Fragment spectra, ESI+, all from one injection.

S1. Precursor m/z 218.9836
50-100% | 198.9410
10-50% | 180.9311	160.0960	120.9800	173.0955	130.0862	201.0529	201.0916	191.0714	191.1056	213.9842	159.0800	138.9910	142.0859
Unknown. Observed at 0.6 min.

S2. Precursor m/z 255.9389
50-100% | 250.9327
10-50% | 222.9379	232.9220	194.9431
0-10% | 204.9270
Reads as inorganic or metal-containing ion. Estimated probability 0.80. Observed at 0.6 min.

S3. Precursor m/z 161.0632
50-100% | 161.0623 [C7H13O2S+ (precursor)]
10-50% | 99.0435 [C5H7O2+ (loss of C2H6S)]
0-10% | 71.0487 [C4H7O+ (loss of C3H6OS)]	61.0103 [C2H5S+]
Ion formula probably C7H13O2S+. Estimated probability 0.84. Observed at 0.7 min.
Candidates for C7H13O2S [M]+, with the chance of each: [(E)-4-methoxy-4-oxobut-2-enyl]-dimethylsulfanium, COC(=O)C=CC[S+](C)C, p=0.10; C=C(C[S+](C)C)C(=O)OC (in silico), p=0.05; CC(=O)C(=O)CC[S+](C)C (in silico), p=0.04; not listed, p=0.81

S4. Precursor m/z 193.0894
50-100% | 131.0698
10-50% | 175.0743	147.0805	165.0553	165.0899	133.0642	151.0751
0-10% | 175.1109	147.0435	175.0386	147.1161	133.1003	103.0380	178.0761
By mass alone: 147.1161 C11H15+, 133.1003 C10H13+, 131.0698 C6H11O3+, 103.0380 C4H7O3+. Formula candidates: C8H17O3S+ (26% of fragment height). Observed at 0.8 min.

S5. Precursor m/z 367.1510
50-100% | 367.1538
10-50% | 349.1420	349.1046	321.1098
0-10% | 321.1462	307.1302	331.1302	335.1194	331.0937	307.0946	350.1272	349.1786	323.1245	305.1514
Not annotated. Observed at 2.0 min.

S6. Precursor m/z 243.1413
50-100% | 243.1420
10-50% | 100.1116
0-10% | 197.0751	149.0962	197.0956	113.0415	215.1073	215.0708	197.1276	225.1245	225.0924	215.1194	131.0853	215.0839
No annotation. Observed at 2.2 min.

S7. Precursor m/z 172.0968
50-100% | 172.0968 [C8H14NO3+ (precursor)]
10-50% | 83.0487 [C5H7O+ (loss of C3H7NO2)]
0-10% | 113.0593 [C6H9O2+ (loss of C2H5NO)]	154.0860 [C8H12NO2+ (loss of H2O)]	96.0439 [C5H6NO+ (loss of C3H8O2)]	127.0750 [C7H11O2+ (loss of CH3NO)]	144.1014 [C7H14NO2+ (loss of CO)]	112.0751 [C6H10NO+ (loss of C2H4O2)]	128.0702 [C6H10NO2+ (loss of C2H4O)]	130.0859 [C6H12NO2+ (loss of C2H2O)]	144.0804	110.0595 [C6H8NO+ (loss of C2H6O2)]	154.1220	85.0642 [C5H9O+ (loss of C3H5NO2)]
Ion formula probably C8H14NO3+. This spectrum alone may not be enough to confirm it. Estimated probability 0.83. Observed at 2.3 min.

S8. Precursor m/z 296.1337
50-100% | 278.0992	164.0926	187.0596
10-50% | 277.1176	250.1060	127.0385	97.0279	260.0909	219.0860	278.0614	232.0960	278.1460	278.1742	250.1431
Ion formula C11H22NO8+; adduct and structure open. A better scan would help confirm this. Observed at 2.4 min.

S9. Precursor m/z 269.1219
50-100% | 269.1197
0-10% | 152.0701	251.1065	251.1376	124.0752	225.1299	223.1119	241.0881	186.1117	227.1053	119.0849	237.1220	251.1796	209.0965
By mass alone: 152.0701 C8H10NO2+, 119.0849 C9H11+. Observed at 2.9 min.

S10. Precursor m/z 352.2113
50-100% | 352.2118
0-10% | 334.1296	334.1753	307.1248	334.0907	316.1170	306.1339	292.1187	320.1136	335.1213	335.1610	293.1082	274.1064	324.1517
Ion formula probably C19H30NO5+. Observed at 3.0 min.

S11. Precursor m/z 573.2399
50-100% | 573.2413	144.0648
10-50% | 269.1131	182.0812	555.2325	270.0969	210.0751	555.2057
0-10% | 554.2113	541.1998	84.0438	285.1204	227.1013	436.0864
By mass alone: 144.0648 C6H10NO3+, 84.0438 C4H6NO+. Observed at 3.7 min.

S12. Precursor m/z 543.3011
50-100% | 89.0592 [C4H9O2+]	133.0855 [C6H13O3+]
10-50% | 87.0436 [C4H7O2+]	99.0436 [C5H7O2+]	155.0697 [C8H11O3+]	111.0436 [C6H7O2+]	125.0592 [C7H9O2+]	525.1913	83.0488 [C5H7O+]	131.0695 [C6H11O3+]	177.1127	69.0335 [C4H5O+]	151.0964 [C6H15O4+]	173.0816
Ion C24H47O13+, likely [M+H]+ of C24H46O13; structure open. Estimated probability 0.90. Observed at 3.9 min.
Candidates for C24H46O13 [M+H]+, with the chance of each: OCCOCCOCCOCCOCCOC1COC2C(OCCOCCOCCOCCO)COC12 (in silico), p=0.09; O=C(O)CCCCC(=O)OCCOCCOCCOCCOCCOCCOCCOCCOCCO, p=0.04; not listed, p=0.87

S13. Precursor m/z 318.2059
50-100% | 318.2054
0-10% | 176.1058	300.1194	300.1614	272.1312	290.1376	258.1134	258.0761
Ion formula C19H28NO3+; adduct and structure open. Observed at 4.1 min.

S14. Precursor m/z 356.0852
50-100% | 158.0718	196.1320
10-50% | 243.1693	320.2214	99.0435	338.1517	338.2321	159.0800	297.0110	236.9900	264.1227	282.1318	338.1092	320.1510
Ion formula probably C16H23BrNO3+. Observed at 4.7 min.

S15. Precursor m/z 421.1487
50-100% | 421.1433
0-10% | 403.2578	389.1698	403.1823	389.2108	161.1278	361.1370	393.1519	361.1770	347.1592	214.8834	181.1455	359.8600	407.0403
Losses from the precursor: CO to 393.1519. By mass alone: 161.1278 C7H17N2O2+. Observed at 5.1 min.

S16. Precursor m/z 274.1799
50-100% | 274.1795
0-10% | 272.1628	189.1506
Ion formula C17H24NO2+; adduct and structure open. A better scan would help confirm this. Observed at 5.2 min.

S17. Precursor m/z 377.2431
50-100% | 377.2433 [C21H33N2O4+ (precursor)]
10-50% | 359.2320 [C21H31N2O3+ (loss of H2O)]
0-10% | 327.2064 [C20H27N2O2+ (loss of CH6O2)]	345.2152 [C20H29N2O3+ (loss of CH4O)]	345.1428	317.1445
Ion formula probably C21H33N2O4+. Estimated probability 0.84. Observed at 5.6 min.

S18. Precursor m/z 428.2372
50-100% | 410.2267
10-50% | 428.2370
Formula candidates: C20H34N3O7+ (67% of fragment height). Observed at 5.8 min.

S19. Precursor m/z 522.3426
50-100% | 522.3428 [C29H48NO7+ (precursor)]
10-50% | 504.3311 [C29H46NO6+ (loss of H2O)]	434.3258 [C26H44NO4+ (loss of C3H4O3)]	110.0960 [C7H12N+]
0-10% | 58.0373	416.3152 [C26H42NO3+]	486.3217	56.0361
Ion formula probably C29H48NO7+. Estimated probability 0.70. Observed at 6.1 min.

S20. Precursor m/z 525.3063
50-100% | 247.1438 [C14H19N2O2+]	219.1485 [C13H19N2O+]	180.1016 [C10H14NO2+]
10-50% | 120.0798 [C8H10N+]	493.2206	507.1996	72.0802 [C4H10N+]	233.1649 [C14H21N2O+]	279.1691 [C15H23N2O3+]	147.0797 [C10H11O+]	133.1004 [C10H13+]	394.2417	87.1003	408.2519 [C26H34NO3+]
Ion formula probably C29H41N4O5+. Estimated probability 0.84. Observed at 6.8 min.
Candidates, with the chance of each: CCC1(C)NC(=O)C(CCCCCC(=O)C(C)O)NC(=O)C2CCCN2C(=O)C(Cc2ccccc2)NC1=O as [M+H-H2O]+, p=0.07; CCC(C)C(NC(=O)C(Cc1ccccc1)NC(=O)C(NC(=O)C(N)Cc1ccccc1)C(C)C)C(=O)O as [M+H]+ (in silico), p=0.03; CC(C)CC(NC(=O)C(Cc1ccccc1)NC(=O)C(NC(=O)C(N)Cc1ccccc1)C(C)C)C(=O)O as [M+H]+ (in silico), p=0.03; not listed, p=0.87

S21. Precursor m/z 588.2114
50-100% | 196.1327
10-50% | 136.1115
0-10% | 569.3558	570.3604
By mass alone: 136.1115 C9H14N+. Formula candidates: C22H38NO17+ (68% of fragment height). Observed at 7.0 min.

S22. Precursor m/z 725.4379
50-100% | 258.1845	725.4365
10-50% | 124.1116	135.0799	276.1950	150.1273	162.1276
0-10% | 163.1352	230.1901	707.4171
By mass alone: 162.1276 C11H16N+, 150.1273 C10H16N+, 135.0799 C9H11O+, 124.1116 C8H14N+. Observed at 7.1 min.

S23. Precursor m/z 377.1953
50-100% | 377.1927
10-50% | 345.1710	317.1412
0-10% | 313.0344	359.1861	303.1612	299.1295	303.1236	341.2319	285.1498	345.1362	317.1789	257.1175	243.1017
Ion formula probably C21H29O6+. Observed at 7.1 min.

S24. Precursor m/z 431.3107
50-100% | 226.2157 [C14H28NO+]
10-50% | 371.1859	399.1821	99.0437 [C5H7O2+]	299.9016	373.1657	161.0958 [C11H13O+]	357.1696	239.1282
0-10% | 142.1217 [C8H16NO+]	311.1649	109.1009 [C8H13+]	339.1617	119.0847 [C9H11+]
Ion C22H43N2O6+, likely [M+H]+ of C22H42N2O6; structure open. A better scan would help confirm this. Estimated probability 0.72. Observed at 8.2 min.
Candidates for C22H42N2O6 [M+H]+, with the chance of each: CCCCCCCCCCCC(=O)NCCN(CCOCCC(=O)O)CCC(=O)O, p=0.36; not listed, p=0.64

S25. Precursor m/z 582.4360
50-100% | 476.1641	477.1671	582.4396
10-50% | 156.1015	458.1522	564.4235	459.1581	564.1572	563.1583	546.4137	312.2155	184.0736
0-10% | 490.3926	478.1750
Losses from the precursor: H2O to 564.4235, 2 H2O to 546.4137. By mass alone: 156.1015 C8H14NO2+. Observed at 8.4 min.

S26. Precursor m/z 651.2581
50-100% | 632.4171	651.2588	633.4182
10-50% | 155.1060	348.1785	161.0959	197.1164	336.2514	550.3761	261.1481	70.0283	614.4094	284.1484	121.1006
By mass alone: 155.1060 C9H15O2+, 121.1006 C9H13+, 70.0283 C3H4NO+. Observed at 8.5 min.

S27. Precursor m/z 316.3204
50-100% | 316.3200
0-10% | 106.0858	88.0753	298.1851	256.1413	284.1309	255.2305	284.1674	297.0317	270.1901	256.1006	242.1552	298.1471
Ion formula probably C19H42NO2+. Observed at 8.7 min.

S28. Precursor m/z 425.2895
50-100% | 105.0693 [C8H9+]	408.0015	407.2578	407.2944	121.0637 [C8H9O+]	109.1007 [C8H13+]	119.0845 [C9H11+]	209.1333	409.0032	379.1896	163.1114 [C11H15O+]	365.1721	157.1008 [C12H13+]	407.2206
Ion formula probably C24H41O6+. Estimated probability 0.87. Observed at 8.7 min.
Candidates for C24H40O6 [M+H]+, with the chance of each: CC(CC(O)C(=O)O)C1CC(O)C2C3C(O)CC4CC(O)CCC4(C)C3CCC12C, p=0.14; 3alpha,5beta,7alpha,23-Tetrahydroxycholan-24-oic Acid, CC(CC(O)C(=O)O)C1CCC2C3C(O)CC4(O)CC(O)CCC4(C)C3CCC12C, p=0.05; CC(CC(O)C(=O)O)C1(O)CCC2C3C(O)CC4CC(O)CCC4(C)C3CCC21C, p=0.05; not listed, p=0.76

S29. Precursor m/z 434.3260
50-100% | 434.3236 [C26H44NO4+ (precursor)]	112.1116 [C7H14N+]
10-50% | 416.3143 [C26H42NO3+ (loss of H2O)]	431.9983
0-10% | 416.2107	398.3137	357.1708	177.1280	167.1066 [C10H15O2+]	342.1790	109.1011 [C8H13+]	370.2465	207.0994	81.0697 [C6H9+]
Ion formula C26H44NO4+; adduct and structure open. A better scan would help confirm this. Estimated probability 0.98. Observed at 9.2 min.

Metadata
Source given for the study: environmental samples
Acquired on: LTQ Orbitrap Elite
Run details: extract: PPL solid-phase extraction; material: seawater dissolved organic matter; setting: coastal pier, diel sampling; method: positive mode DDA LC-MS/MS, LTQ Orbitrap Elite
Project: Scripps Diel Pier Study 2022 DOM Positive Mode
